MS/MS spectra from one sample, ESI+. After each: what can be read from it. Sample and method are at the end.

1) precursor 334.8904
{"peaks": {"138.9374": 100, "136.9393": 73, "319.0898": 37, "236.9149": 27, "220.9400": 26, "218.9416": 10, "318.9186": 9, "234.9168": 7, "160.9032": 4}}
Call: Likely inorganic or metal-containing ion. Retention 0.4 min.

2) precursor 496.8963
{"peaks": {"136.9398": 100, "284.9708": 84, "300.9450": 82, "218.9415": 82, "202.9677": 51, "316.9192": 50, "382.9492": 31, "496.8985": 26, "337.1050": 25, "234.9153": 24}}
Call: Likely inorganic or metal-containing ion. Retention 0.5 min.

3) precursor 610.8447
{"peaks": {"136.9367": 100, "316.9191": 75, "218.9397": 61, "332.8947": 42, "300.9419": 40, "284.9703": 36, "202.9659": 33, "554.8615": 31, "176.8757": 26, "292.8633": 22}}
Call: Likely inorganic or metal-containing ion. This scan alone may not settle the call. Retention 0.5 min.

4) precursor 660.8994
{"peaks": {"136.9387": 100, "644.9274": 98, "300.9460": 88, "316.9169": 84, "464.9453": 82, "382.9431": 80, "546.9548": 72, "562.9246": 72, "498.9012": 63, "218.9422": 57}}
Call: Likely inorganic or metal-containing ion. This scan alone may not settle the call. Retention 0.5 min.

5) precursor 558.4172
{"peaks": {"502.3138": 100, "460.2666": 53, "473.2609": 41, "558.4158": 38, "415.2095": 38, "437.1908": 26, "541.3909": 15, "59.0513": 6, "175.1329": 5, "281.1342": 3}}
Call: Ion formula probably C27H60NO10+. Some main peaks are unassigned, so the spectrum may be mixed. Retention 0.6 min.

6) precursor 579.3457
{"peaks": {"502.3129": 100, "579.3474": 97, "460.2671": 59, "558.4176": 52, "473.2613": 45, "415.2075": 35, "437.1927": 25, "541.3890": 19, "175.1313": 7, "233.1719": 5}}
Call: Ion formula probably C27H56KO10+. This ion alone may not settle the call. Retention 0.6 min.

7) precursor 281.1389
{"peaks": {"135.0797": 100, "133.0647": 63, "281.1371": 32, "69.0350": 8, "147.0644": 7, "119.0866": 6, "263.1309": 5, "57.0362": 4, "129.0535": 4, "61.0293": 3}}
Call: C15H21O5+; most likely C15H20O5 as [M+H]+. No structure assigned. Retention 0.7 min.
Peaks:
- 281.1371 C15H21O5+ precursor
- 147.0644 C6H11O4+
- 135.0797 C9H11O+
- 133.0647 C9H9O+
- 119.0866 C9H11+

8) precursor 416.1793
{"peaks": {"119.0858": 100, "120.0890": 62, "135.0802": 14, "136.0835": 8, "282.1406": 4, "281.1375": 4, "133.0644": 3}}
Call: Tentative formulas, best first: C21H26N3O6+, score 0.53. The first would be C21H25N3O6 as [M+H]+. Assuming C21H26N3O6+: assigned ions: 135.0802 C9H11O+, 119.0858 C9H11+. Retention 0.7 min.

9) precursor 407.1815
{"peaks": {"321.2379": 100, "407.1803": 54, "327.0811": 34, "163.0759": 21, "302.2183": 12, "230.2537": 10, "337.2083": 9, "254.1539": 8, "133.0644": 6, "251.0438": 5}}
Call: Ion formula C23H28NaO5+; adduct and structure open. This ion alone may not settle the call. Some main peaks are unassigned, so the spectrum may be mixed. Retention 1.0 min.

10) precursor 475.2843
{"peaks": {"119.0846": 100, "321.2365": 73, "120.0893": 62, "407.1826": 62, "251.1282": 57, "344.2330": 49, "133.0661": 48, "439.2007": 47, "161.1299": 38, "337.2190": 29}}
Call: Unassigned. Retention 1.0 min.

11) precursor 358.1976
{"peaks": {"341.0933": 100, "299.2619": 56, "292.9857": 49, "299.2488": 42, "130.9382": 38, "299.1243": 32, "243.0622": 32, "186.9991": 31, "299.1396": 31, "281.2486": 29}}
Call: Ion formula probably C21H28NO4+. This scan alone may not settle the call. Some main peaks are unassigned, so the spectrum may be mixed. Retention 1.1 min.

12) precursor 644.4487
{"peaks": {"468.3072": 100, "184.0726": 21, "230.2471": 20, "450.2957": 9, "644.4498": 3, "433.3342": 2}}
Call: Tentative formulas, best first: C38H62NO7+, score 0.32; C36H63NNaO7+, score 0.10. Retention 1.1 min.

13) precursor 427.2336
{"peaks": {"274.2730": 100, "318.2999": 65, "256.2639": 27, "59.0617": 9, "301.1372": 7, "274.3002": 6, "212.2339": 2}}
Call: Ion formula probably C23H31N4O4+. This ion alone may not settle the call. Some main peaks are unassigned, so the spectrum may be mixed. Retention 1.2 min.

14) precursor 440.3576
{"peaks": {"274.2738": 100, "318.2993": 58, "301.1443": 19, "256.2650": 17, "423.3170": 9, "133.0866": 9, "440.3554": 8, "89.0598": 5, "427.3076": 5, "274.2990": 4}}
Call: Ion formula probably C22H50NO7+. Class: Organooxygen compounds. This scan alone may not settle the call. Retention 1.2 min.
Peaks:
- 440.3554 C22H50NO7+ precursor
- 318.2993 C18H40NO3+
- 274.2738 C16H36NO2+
- 133.0866 C6H13O3+
- 89.0598 C4H9O2+

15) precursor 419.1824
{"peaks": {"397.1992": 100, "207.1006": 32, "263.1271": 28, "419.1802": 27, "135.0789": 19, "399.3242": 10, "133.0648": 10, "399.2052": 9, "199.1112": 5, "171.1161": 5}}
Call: Ion formula probably C24H28NaO5+. Retention 1.2 min.

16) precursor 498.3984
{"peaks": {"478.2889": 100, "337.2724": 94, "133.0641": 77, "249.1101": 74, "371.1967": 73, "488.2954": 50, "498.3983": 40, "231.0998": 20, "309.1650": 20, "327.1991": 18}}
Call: Ion formula C25H56NO8+; adduct and structure open. This scan alone may not settle the call. Some main peaks are unassigned, so the spectrum may be mixed. Retention 1.3 min.

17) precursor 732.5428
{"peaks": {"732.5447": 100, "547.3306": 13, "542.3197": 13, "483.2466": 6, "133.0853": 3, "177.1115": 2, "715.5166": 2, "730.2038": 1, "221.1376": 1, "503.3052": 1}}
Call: Ion formula probably C36H78NO13+. Class: Organooxygen compounds. Retention 1.5 min.
Peaks:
- 732.5447 C36H78NO13+ precursor
- 715.5166 C36H75O13+
- 547.3306 C24H51O13+
- 503.3052 C22H47O12+
- 221.1376 C10H21O5+
- 177.1115 C8H17O4+
- 133.0853 C6H13O3+
Candidates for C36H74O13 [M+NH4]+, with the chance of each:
- CCCCCCCCCCCCOCCOCCOCCOCCOCCOCCOCCOCCOCCOCCOCCOCCO: 30%
- not listed: 70%

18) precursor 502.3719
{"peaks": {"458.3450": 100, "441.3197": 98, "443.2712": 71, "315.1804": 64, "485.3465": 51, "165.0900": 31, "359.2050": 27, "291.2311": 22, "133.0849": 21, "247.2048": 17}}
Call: Ion formula probably C27H52NO7+. Retention 1.6 min.
Peaks:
- 485.3465 C27H49O7+
- 458.3450 C25H48NO6+
- 441.3197 C25H45O6+
- 359.2050 C18H31O7+
- 315.1804 C16H27O6+
- 247.2048 C17H27O+
- 165.0900 C10H13O2+

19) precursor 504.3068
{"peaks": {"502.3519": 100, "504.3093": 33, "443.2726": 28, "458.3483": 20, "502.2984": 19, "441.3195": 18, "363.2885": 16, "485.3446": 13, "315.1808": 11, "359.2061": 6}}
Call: Ion formula probably C25H47NO7P+. Some main peaks are unassigned, so the spectrum may be mixed. Retention 1.6 min.

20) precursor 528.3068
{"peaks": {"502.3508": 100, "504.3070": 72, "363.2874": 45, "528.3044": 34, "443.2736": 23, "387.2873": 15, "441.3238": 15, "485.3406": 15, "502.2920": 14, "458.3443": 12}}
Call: Ion formula C27H47NO7P+; adduct and structure open. This scan alone may not settle the call. Retention 1.6 min.

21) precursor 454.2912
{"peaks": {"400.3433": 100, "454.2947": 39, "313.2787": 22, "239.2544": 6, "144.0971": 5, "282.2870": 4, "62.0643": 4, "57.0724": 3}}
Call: Ion formula C21H45NO7P+; adduct and structure open. This scan alone may not settle the call. Some main peaks are unassigned, so the spectrum may be mixed. Retention 1.6 min.

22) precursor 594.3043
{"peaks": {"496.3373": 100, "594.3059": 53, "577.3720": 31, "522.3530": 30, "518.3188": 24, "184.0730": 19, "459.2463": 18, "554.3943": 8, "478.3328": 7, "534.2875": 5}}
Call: Ion formula probably C29H49NNaO8S+. Retention 1.7 min.

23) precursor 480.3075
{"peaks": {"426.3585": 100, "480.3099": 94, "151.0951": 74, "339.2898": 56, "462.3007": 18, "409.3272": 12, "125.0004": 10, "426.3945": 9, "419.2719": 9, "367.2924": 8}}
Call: Ion formula C23H47NO7P+; adduct and structure open. This scan alone may not settle the call. Retention 1.9 min.

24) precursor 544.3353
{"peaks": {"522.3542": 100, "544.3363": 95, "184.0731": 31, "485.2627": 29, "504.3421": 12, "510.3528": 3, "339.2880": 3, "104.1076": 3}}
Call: Ion formula C26H52NNaO7P+; adduct and structure open. Retention 1.9 min.

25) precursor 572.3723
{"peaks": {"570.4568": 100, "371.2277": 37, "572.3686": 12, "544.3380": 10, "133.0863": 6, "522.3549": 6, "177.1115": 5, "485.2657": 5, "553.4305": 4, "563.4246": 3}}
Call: Ion formula probably C30H55NO7P+. This scan alone may not settle the call. Some main peaks are unassigned, so the spectrum may be mixed. Retention 1.9 min.

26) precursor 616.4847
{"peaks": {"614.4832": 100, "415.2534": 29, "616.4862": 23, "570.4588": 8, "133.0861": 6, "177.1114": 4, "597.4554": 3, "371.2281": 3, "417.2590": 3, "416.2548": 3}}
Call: Ion formula probably C31H68NO10+. What was isolated is the M+2 isotope of that ion. Retention 1.9 min.

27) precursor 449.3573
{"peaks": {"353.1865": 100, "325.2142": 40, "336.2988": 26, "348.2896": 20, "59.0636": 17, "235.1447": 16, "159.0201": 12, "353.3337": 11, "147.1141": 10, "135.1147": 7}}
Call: Ion formula probably C28H49O4+. This scan alone may not settle the call. Some main peaks are unassigned, so the spectrum may be mixed. Retention 2.0 min.

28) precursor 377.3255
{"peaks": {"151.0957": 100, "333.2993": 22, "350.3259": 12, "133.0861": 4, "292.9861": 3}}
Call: Ion formula probably C21H45O5+. Class: Organooxygen compounds. Retention 2.3 min.
Peaks:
- 333.2993 C19H41O4+
- 151.0957 C6H15O4+
Candidates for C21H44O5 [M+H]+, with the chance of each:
- 2-[2-[2-(2-tridecoxyethoxy)ethoxy]ethoxy]ethanol, CCCCCCCCCCCCCOCCOCCOCCOCCO: 42%
- not listed: 58%

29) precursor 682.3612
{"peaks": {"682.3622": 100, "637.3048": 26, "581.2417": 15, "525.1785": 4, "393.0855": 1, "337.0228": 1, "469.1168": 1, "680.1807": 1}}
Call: Mass differences fit C2H7N to 637.3048. Tentative formulas, best first: C31H56NO15+, score 0.28. Retention 2.6 min.

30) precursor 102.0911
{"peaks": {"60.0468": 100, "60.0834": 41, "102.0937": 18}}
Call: Ion formula probably C5H12NO+. Some main peaks are unassigned, so the spectrum may be mixed. Retention 3.0 min.

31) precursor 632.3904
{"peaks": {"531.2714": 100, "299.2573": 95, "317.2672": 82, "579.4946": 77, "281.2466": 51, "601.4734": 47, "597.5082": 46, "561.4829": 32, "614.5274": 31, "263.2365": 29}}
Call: Tentative formulas, best first: C39H54NO6+, score 0.08. Retention 3.1 min.

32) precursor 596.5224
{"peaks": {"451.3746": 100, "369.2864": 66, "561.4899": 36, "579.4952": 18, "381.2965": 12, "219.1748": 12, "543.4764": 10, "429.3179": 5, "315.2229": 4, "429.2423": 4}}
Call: Ion formula probably C36H70NO5+. This ion alone may not settle the call. Retention 3.2 min.
Peaks:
- 579.4952 C36H67O5+
- 561.4899 C36H65O4+
- 543.4764 C36H63O3+
- 219.1748 C15H23O+

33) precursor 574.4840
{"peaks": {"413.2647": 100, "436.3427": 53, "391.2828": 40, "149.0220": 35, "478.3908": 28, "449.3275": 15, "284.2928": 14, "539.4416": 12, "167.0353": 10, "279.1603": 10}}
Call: Ion formula probably C36H64NO4+. This scan alone may not settle the call. Retention 3.5 min.

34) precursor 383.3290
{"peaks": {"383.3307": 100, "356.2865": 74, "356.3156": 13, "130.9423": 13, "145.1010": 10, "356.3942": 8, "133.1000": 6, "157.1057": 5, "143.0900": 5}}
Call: Ion formula probably C27H43O+. Retention 3.6 min.

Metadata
Species: Homo sapiens
Study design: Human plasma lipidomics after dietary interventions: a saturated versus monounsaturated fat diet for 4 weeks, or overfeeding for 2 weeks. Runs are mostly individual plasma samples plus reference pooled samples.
Material: plasma
Project: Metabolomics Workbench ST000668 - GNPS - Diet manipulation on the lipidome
